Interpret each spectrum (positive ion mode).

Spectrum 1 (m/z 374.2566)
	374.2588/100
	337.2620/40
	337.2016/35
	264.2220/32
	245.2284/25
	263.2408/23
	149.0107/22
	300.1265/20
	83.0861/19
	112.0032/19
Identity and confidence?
Fragments with one fitting formula: 112.0032 C4H2NO3+, 83.0861 C6H11+. No confident formula. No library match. Eluted at 543 s.

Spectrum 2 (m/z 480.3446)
	480.3421/100 <C24H51NO6P+ (precursor)>
	308.3283/30 <C21H42N+>
	326.3436/9
	309.3321/8
	462.3296/6 <C24H49NO5P+ (loss of H2O)>
	406.3179/3
	439.3173/3 <C22H48O6P+ (loss of C2H3N)>
	155.0038/2
	478.3252/2
	437.2951/2 <C22H46O6P+ (loss of C2H5N)>
What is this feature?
Ion C24H51NO6P+, likely [M+H]+ of C24H50NO6P; structure open. Eluted at 544 s.
Chance of each structure: CCCCCCCCCCCCCCC=CC(C[N+](C)(C)C)OP(=O)(O)OCC(O)CO as [M+H]+ (5%); CCCCCCCCC=CCCCCCCCCCNCCOP(=O)(O)OCC(O)CO as [M+H]+ (in silico) (5%); something else (90%)

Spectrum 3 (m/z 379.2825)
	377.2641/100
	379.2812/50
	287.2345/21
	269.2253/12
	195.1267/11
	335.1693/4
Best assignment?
Tentative composition C23H39O4+. Much of the strong signal is not assigned to this ion. Eluted at 546 s.

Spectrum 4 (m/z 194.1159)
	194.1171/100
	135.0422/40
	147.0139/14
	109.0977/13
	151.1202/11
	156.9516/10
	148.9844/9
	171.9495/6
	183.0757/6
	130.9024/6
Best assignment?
Tentative composition C11H16NO2+. This scan alone may not settle the call. Eluted at 546 s.

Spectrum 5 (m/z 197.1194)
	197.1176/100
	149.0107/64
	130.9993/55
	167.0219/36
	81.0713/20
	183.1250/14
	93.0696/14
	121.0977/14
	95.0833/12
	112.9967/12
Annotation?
No confident formula. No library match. Eluted at 547 s.

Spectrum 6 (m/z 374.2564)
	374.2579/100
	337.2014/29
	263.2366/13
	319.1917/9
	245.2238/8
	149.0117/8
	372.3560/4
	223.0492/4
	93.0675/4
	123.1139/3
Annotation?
No confident formula. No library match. Eluted at 549 s.

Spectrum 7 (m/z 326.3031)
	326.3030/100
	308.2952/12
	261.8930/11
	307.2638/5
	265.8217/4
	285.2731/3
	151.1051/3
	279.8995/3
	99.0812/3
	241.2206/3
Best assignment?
The ion is C20H40NO2+. Eluted at 550 s.

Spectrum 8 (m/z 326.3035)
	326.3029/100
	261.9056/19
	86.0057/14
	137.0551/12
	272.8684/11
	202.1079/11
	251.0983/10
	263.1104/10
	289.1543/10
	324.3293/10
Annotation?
Tentative composition C20H40NO2+. Eluted at 552 s.

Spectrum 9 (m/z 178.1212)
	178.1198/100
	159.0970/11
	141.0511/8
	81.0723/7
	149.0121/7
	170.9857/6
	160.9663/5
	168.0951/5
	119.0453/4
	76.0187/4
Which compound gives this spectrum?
The ion is C11H16NO+. This scan alone may not settle the call. Eluted at 552 s.

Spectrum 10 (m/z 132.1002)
	86.0958/100 <C5H12N+ (loss of CH2O2)>
	132.1001/77 <C6H14NO2+ (precursor)>
	87.0987/11
	111.0206/8
	121.9665/6
	86.0661/6
What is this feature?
Ion C6H14NO2+, likely [M+H]+ of C6H13NO2; structure open. Eluted at 553 s.
Chance of each structure for C6H13NO2 [M+H]+: Isoleucine, CCC(C)C(N)C(=O)O (16%); Leucine, CC(C)CC(N)C(=O)O (5%); something else (79%)

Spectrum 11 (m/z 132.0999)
	86.0956/100 <C5H12N+ (loss of CH2O2)>
	132.1005/98 <C6H14NO2+ (precursor)>
	115.9622/10
	87.1008/7
	121.0279/7
	111.0524/6
	121.9657/4
Annotation?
Ion C6H14NO2+, likely [M+H]+ of C6H13NO2; structure open. Likely class: Carboxylic acids and derivatives. This scan alone may not settle the call. Eluted at 554 s.
Chance of each structure for C6H13NO2 [M+H]+: Leucine, CC(C)CC(N)C(=O)O (47%); Isoleucine, CCC(C)C(N)C(=O)O (6%); something else (47%)

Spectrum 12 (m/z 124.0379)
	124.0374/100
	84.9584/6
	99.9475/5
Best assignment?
Tentative composition C6H6NO2+. Eluted at 554 s.

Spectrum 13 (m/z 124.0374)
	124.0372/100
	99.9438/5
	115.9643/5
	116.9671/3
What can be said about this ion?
Tentative composition C6H6NO2+. This scan alone may not settle the call. Eluted at 555 s.

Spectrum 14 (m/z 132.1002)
	132.1013/100 <C6H14NO2+ (precursor)>
	86.0962/86 <C5H12N+ (loss of CH2O2)>
	109.0196/12
	97.0194/8
	87.0992/6
	112.0165/6
	121.9652/4
	113.0114/4
What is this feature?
[M+H]+ of C6H13NO2; a weak lead is Leucine, CC(C)CC(N)C(=O)O or something close to it. Likely class: Carboxylic acids and derivatives. This scan alone may not settle the call. Eluted at 556 s.
Chance of each structure for C6H13NO2 [M+H]+: Leucine, CC(C)CC(N)C(=O)O (59%); Isoleucine, CCC(C)C(N)C(=O)O (5%); something else (36%)

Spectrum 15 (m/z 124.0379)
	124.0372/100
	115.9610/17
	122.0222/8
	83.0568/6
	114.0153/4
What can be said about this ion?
The ion is C6H6NO2+. This scan alone may not settle the call. Eluted at 556 s.

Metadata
Source: Mus musculus
MS platform: maXis
Study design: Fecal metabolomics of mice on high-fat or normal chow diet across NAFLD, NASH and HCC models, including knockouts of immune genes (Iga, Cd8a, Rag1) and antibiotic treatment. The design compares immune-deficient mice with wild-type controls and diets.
Time: 6 months
Method: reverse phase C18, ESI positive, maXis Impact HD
Antibiotics: none
Genotype: wild type
Extract: ethanol-water (9:1)
Strain: C57Bl/6
Material: feces
Treatment: normal chow diet
Study: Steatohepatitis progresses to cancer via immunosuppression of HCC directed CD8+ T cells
